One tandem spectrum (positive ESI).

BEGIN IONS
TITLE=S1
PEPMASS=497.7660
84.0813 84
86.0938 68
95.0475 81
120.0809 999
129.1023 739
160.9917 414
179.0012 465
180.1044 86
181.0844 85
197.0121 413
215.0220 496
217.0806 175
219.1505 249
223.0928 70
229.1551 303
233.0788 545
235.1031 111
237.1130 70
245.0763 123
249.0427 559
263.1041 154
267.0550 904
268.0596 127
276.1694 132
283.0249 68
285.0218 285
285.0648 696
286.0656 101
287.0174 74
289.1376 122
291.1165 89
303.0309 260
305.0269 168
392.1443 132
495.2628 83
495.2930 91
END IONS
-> Small ions: 129.1023 C6H13N2O+, 120.0809 C8H10N+, 84.0813 C5H10N+. Possible markers: 120.0809 (phenylalanine immonium). RT 250 s.

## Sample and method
Species: Homo sapiens
Instrument: maXis
Method: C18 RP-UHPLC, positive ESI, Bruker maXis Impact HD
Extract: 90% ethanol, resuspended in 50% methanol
Material: feces (swab extract)
Dataset: feeding study
